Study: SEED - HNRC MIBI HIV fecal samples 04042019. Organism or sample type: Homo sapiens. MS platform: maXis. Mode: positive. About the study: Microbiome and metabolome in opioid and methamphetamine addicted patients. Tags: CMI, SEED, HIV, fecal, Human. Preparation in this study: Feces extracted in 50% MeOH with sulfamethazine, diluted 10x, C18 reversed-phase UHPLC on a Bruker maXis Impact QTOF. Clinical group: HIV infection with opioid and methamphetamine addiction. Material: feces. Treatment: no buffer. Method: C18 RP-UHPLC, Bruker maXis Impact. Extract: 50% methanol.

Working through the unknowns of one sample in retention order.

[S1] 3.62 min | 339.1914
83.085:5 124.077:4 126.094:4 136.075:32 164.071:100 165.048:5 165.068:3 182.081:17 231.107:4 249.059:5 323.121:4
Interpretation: Best ion formula, uncertain: C17H27N2O5+. This ion alone may not settle the call. (p = 0.52).
Annotated peaks: 83.085 = C6H11+; 136.075 = C8H10NO+; 164.071 = C9H10NO2+; 182.081 = C9H12NO3+

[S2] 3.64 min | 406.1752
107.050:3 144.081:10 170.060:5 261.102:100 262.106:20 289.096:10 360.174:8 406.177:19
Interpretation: Ion C23H24N3O4+, likely [M+H]+ of C23H23N3O4; structure open. (p = 0.85).
Annotated peaks: 144.081 = C10H10N+; 170.060 = C11H8NO+; 261.102 = C17H13N2O+; 289.096 = C18H13N2O2+; 406.177 = C23H24N3O4+ precursor

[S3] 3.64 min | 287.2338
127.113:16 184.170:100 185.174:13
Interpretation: [M+H]+ of C15H30N2O3, probably carboxymethyl-dimethyl-[3-(octanoylamino)propyl]azanium, CCCCCCCC(=O)NCCC[N+](C)(C)CC(=O)[O-]. (p = 0.82).
Chance of each structure for C15H30N2O3 [M+H]+: 82% carboxymethyl-dimethyl-[3-(octanoylamino)propyl]azanium, CCCCCCCC(=O)NCCC[N+](C)(C)CC(=O)[O-]; 18% something else
Annotated peaks: 184.170 = C11H22NO+ (*CCCNC(=O)CCCCCCC)

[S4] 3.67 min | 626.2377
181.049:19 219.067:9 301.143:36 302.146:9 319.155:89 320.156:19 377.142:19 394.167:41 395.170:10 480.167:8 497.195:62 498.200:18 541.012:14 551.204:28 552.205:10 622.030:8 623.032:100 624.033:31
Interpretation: Neutral losses: C2H5NO2 to 551.204, C5H7NO3 to 497.195.

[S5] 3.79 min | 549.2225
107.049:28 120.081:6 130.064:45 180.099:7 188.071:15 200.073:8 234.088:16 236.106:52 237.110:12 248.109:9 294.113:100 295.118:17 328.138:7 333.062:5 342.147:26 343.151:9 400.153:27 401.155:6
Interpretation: Fragments with one fitting formula: 120.081 C8H10N+, 107.049 C7H7O+.

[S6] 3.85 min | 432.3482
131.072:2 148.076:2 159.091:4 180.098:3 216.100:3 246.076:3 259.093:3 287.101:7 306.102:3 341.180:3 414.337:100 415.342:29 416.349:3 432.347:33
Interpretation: Neutral losses: H2O to 414.337. Candidate ion formulas, none certain: C27H46NO3+ 0.56. Top candidate: [M+H]+ of C27H45NO3.

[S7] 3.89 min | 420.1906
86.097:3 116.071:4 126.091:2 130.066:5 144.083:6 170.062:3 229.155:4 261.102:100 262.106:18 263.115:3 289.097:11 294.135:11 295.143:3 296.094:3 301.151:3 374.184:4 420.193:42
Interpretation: Best ion formula, uncertain: C24H26N3O4+. (p = 0.61).
Annotated peaks: 116.071 = C5H10NO2+; 261.102 = C17H13N2O+; 289.097 = C18H13N2O2+; 420.193 = C24H26N3O4+ precursor

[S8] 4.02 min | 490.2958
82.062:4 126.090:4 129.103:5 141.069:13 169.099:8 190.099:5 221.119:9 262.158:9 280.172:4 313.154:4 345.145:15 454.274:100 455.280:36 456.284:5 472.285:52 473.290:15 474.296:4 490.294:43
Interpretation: Neutral losses: H2O to 472.285, 2 H2O to 454.274.

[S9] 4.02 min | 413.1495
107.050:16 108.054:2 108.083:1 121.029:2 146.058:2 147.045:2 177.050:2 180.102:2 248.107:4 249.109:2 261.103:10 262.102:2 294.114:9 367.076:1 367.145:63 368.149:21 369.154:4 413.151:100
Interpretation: Ion C25H21N2O4+, likely [M+H]+ of C25H20N2O4; structure open. (p = 0.81).
Annotated peaks: 107.050 = C7H7O+; 248.107 = C17H14NO+; 261.103 = C17H13N2O+; 367.145 = C24H19N2O2+ (loss of CH2O2); 413.151 = C25H21N2O4+ precursor

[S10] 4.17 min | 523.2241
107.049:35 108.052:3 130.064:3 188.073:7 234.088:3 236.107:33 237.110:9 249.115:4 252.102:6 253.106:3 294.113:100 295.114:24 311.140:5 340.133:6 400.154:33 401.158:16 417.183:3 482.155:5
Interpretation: Best ion formula, uncertain: C32H31N2O5+. (p = 0.69).
Annotated peaks: 107.049 = C7H7O+; 236.107 = C16H14NO+; 252.102 = C16H14NO2+; 294.113 = C18H16NO3+; 311.140 = C18H19N2O3+; 340.133 = C23H18NO2+; 400.154 = C25H22NO4+

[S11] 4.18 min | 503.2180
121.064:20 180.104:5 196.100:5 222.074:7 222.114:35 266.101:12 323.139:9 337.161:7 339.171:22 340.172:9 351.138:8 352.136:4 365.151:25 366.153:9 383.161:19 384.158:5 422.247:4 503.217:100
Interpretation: Fragments with one fitting formula: 121.064 C8H9O+.

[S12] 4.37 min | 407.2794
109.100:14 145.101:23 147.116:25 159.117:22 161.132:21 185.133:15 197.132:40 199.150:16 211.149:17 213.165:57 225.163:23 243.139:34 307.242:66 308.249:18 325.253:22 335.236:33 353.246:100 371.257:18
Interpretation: [M+H]+ of C24H38O5, probably 3-alpha-7-beta-12-keto, CC(CCC(=O)O)C1CCC2C3C(O)CC4CC(O)CCC4(C)C3CC(=O)C12C. Class: Steroids and steroid derivatives. (p = 0.78).
Chance of each structure for C24H38O5 [M+H]+: 78% 3-alpha-7-beta-12-keto, CC(CCC(=O)O)C1CCC2C3C(O)CC4CC(O)CCC4(C)C3CC(=O)C12C; 3% CC(CCC(=O)O)C1CC(=O)C2C3CCC4CC(O)CCC4(C)C3CC(O)C12C; 19% something else
Annotated peaks: 109.100 = C8H13+; 145.101 = C11H13+; 147.116 = C11H15+; 159.117 = C12H15+; 161.132 = C12H17+; 185.133 = C14H17+; 197.132 = C15H17+; 211.149 = C16H19+; 307.242 = C23H31+; 308.249 = C23H32+•; 325.253 = C23H33O+ (loss of CH6O4); 353.246 = C24H33O2+ (loss of 3 H2O); 371.257 = C24H35O3+ (loss of 2 H2O)

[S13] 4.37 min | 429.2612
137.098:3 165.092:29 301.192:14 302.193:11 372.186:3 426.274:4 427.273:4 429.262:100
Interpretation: Composition C24H38NaO5+; not identified further. This ion alone may not settle the call.

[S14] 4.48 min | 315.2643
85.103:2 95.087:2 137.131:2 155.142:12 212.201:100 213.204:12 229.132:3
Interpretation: Tentatively 2-[3-(decanoylamino)propyl-dimethylazaniumyl]acetate, CCCCCCCCCC(=O)NCCC[N+](C)(C)CC(=O)[O-] (C17H34N2O3, [M+H]+). A better scan would help confirm this. (p = 0.64).
Chance of each structure for C17H34N2O3 [M+H]+: 64% 2-[3-(decanoylamino)propyl-dimethylazaniumyl]acetate, CCCCCCCCCC(=O)NCCC[N+](C)(C)CC(=O)[O-]; 36% something else
Annotated peaks: 155.142 = C10H19O+; 212.201 = C13H26NO+

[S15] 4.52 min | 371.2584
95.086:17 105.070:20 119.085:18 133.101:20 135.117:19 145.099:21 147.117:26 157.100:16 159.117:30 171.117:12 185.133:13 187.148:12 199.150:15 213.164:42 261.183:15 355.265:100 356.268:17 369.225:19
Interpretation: Composition C24H35O3+; not identified further. Class: Steroids and steroid derivatives. (p = 1.00).
Annotated peaks: 95.086 = C7H11+; 105.070 = C8H9+; 119.085 = C9H11+; 133.101 = C10H13+; 135.117 = C10H15+; 147.117 = C11H15+; 159.117 = C12H15+; 171.117 = C13H15+; 187.148 = C14H19+; 213.164 = C16H21+
